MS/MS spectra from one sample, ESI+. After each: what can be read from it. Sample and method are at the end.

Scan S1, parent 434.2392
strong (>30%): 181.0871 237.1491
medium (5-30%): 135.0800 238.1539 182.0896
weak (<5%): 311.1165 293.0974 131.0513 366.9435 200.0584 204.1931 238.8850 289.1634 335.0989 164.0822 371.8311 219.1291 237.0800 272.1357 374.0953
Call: Ion C20H36NO9+, likely [M+NH4]+ of C20H32O9; structure open. Retention 5.3 min.
Peaks: 237.1491 C14H21O3+ | 181.0871 C10H13O3+ | 135.0800 C9H11O+

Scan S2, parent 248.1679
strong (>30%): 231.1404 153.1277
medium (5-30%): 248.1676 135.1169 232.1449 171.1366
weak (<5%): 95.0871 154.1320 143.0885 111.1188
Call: Best ion formula, uncertain: C12H26NO2S+. Retention 5.4 min.
Peaks: 248.1676 C12H26NO2S+ (precursor) | 231.1404 C12H23O2S+ (NH3 lost) | 153.1277 C10H17O+ (C2H9NOS lost) | 135.1169 C10H15+ | 95.0871 C7H11+

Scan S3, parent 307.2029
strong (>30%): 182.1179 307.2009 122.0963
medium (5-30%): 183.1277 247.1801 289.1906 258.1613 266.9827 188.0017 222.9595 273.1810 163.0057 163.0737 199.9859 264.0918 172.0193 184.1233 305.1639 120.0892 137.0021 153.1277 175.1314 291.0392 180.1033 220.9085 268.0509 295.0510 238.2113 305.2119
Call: Best ion formula, uncertain: C17H27N2O3+. Retention 5.4 min.
Peaks: 307.2009 C17H27N2O3+ (precursor) | 289.1906 C17H25N2O2+ (H2O lost) | 247.1801 C15H23N2O+ (C2H4O2 lost) | 182.1179 C10H16NO2+ | 180.1033 C10H14NO2+ | 153.1277 C10H17O+ | 122.0963 C8H12N+

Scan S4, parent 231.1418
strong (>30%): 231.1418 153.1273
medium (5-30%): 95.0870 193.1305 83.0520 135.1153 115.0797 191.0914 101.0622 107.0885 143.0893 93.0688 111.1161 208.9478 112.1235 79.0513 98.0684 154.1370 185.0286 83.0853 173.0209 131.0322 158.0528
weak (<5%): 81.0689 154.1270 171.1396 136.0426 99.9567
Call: Best ion formula, uncertain: C12H23O2S+. Another ion of the same compound would help confirm this. Retention 5.4 min.
Peaks: 231.1418 C12H23O2S+ (precursor) | 171.1396 C10H19O2+ (C2H4S lost) | 153.1273 C10H17O+ (C2H6OS lost) | 143.0893 C8H15S+ (C4H8O2 lost) | 111.1161 C8H15+ | 95.0870 C7H11+ | 93.0688 C7H9+ | 83.0853 C6H11+ | 81.0689 C6H9+

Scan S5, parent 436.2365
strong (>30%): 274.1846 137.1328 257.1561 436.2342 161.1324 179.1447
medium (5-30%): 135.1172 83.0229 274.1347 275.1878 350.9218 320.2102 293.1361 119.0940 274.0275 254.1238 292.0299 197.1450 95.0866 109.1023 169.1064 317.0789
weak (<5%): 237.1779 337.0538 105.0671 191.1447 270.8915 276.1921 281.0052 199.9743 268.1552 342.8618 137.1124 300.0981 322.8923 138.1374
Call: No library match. No confident formula. Neutral losses: C6H10O5 to 274.1846. Retention 5.5 min.

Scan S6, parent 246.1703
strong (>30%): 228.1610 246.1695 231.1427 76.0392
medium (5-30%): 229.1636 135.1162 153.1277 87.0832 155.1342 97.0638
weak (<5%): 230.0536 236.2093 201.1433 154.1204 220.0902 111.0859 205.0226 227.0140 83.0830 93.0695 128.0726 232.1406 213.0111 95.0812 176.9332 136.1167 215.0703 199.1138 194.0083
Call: Ion formula C12H24NO4+; adduct and structure open. A better scan would help confirm this. Retention 5.5 min.
Peaks: 246.1695 C12H24NO4+ (precursor) | 228.1610 C12H22NO3+ (H2O lost) | 153.1277 C10H17O+ (C2H7NO3 lost) | 135.1162 C10H15+ | 97.0638 C6H9O+ | 93.0695 C7H9+ | 76.0392 C2H6NO2+

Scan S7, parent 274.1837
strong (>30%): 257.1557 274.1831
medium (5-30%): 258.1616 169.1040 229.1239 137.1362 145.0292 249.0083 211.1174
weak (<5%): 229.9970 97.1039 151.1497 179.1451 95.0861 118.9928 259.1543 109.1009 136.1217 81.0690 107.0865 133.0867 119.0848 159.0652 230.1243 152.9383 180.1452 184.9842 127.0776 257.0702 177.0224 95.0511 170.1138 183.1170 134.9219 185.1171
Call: Best ion formula, uncertain: C14H28NO2S+. A better scan would help confirm this. Retention 5.9 min.
Peaks: 274.1831 C14H28NO2S+ (precursor) | 257.1557 C14H25O2S+ (NH3 lost) | 169.1040 C10H17S+ | 151.1497 C11H19+

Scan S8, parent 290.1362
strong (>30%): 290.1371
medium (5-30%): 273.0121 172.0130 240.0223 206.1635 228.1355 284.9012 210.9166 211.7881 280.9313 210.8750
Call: Best ion formula, uncertain: C14H21NNaO4+. Another ion of the same compound would help confirm this. Retention 6.1 min.

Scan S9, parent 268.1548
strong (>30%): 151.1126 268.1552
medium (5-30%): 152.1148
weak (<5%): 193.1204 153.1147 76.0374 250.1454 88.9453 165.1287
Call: Best ion formula, uncertain: C14H22NO4+. A better scan would help confirm this. Retention 6.1 min.
Peaks: 268.1552 C14H22NO4+ (precursor) | 151.1126 C10H15O+

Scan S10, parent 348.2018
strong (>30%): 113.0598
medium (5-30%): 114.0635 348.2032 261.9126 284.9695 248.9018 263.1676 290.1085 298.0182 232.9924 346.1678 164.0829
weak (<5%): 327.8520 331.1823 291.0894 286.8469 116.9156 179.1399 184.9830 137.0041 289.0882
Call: Tentatively Tetraethylene glycol dimethacrylate, C=C(C)C(=O)OCCOCCOCCOCCOC(=O)C(=C)C (C16H26O7, [M+NH4]+). Retention 6.4 min.
Peaks: 348.2032 C16H30NO7+ (precursor) | 113.0598 C6H9O2+

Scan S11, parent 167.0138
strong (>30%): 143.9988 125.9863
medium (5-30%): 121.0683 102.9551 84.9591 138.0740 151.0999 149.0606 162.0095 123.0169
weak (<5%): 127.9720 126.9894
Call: Likely calcium adduct ion: CaC5H7N2O2+. Retention 6.6 min.

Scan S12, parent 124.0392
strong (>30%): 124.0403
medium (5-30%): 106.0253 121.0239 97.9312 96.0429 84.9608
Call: Best ion formula, uncertain: C6H6NO2+. Retention 7.1 min.

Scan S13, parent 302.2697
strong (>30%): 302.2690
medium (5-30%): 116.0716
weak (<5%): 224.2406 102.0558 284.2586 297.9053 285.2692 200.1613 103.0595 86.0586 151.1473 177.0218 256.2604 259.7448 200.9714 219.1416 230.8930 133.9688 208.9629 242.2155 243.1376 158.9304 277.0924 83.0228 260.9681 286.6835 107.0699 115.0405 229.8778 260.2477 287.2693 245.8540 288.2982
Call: Best ion formula, uncertain: C17H36NO3+. Retention 7.1 min.

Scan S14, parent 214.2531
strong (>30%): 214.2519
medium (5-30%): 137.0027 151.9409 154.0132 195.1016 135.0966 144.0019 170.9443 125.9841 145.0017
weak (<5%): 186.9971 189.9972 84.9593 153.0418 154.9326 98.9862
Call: Best ion formula, uncertain: C14H32N+. Retention 7.5 min.

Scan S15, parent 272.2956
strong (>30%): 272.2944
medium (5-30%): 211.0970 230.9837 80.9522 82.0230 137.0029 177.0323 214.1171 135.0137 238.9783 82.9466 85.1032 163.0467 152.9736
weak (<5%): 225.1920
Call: Best ion formula, uncertain: C17H38NO+. A better scan would help confirm this. Retention 7.7 min.

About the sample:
Source: Mus musculus
Acquired on: Bruker impact HD (Q-TOF)
Run details: time: embryonic day 17.5; material: urine
Dataset: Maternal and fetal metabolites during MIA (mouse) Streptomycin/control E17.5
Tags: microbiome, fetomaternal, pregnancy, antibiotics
